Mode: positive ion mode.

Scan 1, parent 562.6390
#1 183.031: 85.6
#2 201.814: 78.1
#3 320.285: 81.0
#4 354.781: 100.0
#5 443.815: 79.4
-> Likely inorganic or metal-containing ion. Observed at 399 s. Energy setting: 30.

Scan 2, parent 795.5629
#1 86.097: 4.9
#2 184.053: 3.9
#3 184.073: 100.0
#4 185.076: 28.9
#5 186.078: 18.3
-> A weak lead: PC 36:6, C44H76NO8P, [M+NH4]+. Another ion of the same compound would help confirm this. Observed at 489 s. Energy setting: 30.

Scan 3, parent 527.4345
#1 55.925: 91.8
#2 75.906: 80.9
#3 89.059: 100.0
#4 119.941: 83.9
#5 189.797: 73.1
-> Tentative composition C27H60NO8+. The selected precursor is its M+1 isotope peak. Observed at 394 s. Energy setting: 30.

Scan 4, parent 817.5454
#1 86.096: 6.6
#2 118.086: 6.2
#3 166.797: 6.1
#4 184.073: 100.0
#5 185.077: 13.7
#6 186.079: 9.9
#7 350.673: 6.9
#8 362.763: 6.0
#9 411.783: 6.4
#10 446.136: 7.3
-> Fragments with one fitting formula: 118.086 C5H12NO2+, 86.096 C5H12N+. Observed at 399 s. Energy setting: 30.

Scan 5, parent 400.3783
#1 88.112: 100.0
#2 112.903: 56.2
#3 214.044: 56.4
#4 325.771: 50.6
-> Composition C24H50NO3+; not identified further. Much of the strong signal is not assigned to this ion. The spectrum may be mixed. Observed at 297 s. Energy setting: 30.

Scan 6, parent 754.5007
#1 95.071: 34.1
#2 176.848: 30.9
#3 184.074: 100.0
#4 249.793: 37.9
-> Likely the lipid PS O-35:5 (C41H72NO9P, [M+H]+). Observed at 395 s. Energy setting: 30.

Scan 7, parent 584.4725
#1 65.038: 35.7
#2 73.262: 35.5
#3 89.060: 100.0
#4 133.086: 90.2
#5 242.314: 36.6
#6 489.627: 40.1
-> Ion C30H66NO9+, likely [M+NH4]+ of C30H62O9; structure open. Observed at 463 s. Energy setting: 30.
Possible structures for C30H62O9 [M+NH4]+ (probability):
  CCCCCCCCCCCCCCOCCOCCOCCOCCOCCOCCOCCOCCO (26%)
  none of these (74%)

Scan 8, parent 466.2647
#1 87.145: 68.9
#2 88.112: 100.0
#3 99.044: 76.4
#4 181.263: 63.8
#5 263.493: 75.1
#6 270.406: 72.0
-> Tentative composition C21H40NO10+. Another ion of the same compound would help confirm this. Much of the strong signal is not assigned to this ion. The spectrum may be mixed. Observed at 350 s. Energy setting: 30.

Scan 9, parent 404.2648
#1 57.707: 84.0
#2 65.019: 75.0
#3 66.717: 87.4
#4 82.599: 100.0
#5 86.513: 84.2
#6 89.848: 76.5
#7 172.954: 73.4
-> Tentative composition C20H38NO7+. Another ion of the same compound would help confirm this. Much of the strong signal is not assigned to this ion. Observed at 399 s. Energy setting: 30.

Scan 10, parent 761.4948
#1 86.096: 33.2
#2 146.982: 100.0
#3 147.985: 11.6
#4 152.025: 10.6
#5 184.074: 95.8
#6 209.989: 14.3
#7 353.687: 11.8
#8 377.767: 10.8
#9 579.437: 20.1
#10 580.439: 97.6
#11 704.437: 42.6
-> Composition C43H71NO8P+; not identified further. The selected precursor is its M+1 isotope peak. Observed at 444 s. Energy setting: 30.

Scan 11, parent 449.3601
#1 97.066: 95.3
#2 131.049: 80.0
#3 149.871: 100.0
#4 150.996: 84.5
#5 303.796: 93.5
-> Composition C26H50NaO4+; not identified further. Another ion of the same compound would help confirm this. Much of the strong signal is not assigned to this ion. Observed at 436 s. Energy setting: 30.

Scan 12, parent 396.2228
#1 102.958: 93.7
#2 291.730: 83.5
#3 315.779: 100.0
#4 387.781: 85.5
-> Tentative composition C17H34NO9+. Another ion of the same compound would help confirm this. Much of the strong signal is not assigned to this ion. Observed at 338 s. Energy setting: 30.

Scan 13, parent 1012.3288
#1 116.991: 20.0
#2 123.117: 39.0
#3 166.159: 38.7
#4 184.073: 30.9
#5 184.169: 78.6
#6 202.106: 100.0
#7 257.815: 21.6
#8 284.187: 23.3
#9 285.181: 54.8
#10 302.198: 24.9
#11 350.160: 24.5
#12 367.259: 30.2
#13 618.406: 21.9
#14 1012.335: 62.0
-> Fragments with one fitting formula: 166.159 C11H20N+, 123.117 C9H15+. The spectrum may be mixed. Observed at 423 s. Energy setting: 30.

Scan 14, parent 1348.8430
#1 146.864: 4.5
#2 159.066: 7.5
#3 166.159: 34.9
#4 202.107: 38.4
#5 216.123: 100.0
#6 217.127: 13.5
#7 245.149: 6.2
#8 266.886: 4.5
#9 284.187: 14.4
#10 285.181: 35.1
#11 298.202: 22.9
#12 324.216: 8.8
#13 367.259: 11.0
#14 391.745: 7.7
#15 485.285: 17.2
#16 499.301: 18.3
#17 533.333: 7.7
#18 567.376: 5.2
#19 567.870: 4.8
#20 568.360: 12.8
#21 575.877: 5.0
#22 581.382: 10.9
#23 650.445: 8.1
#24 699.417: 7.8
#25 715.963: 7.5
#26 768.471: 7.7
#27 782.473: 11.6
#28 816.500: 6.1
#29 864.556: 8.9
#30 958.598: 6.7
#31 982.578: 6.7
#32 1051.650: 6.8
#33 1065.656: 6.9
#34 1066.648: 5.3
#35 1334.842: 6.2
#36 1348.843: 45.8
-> Fragments with one fitting formula: 166.159 C11H20N+, 159.066 C8H7N4+. The spectrum may be mixed. Observed at 428 s. Energy setting: 30.

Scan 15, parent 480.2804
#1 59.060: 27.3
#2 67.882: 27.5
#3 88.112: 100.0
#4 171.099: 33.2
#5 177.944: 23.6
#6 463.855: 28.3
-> Fragments with one fitting formula: 88.112 C5H14N+, 59.060 C2H7N2+. The spectrum may be mixed. Observed at 320 s. Energy setting: 30.

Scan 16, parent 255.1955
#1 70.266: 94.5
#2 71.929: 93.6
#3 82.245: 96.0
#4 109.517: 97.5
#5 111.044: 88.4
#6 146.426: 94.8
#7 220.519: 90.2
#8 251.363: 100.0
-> Tentative composition C15H27O3+. A better scan would help confirm this. Much of the strong signal is not assigned to this ion. The spectrum may be mixed. Observed at 439 s. Energy setting: 30.

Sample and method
Mass spectrometer: Thermo Orbitrap ID-X Tribrid
Method: positive mode lipidomics, C18
Run type: pooled QC
Sample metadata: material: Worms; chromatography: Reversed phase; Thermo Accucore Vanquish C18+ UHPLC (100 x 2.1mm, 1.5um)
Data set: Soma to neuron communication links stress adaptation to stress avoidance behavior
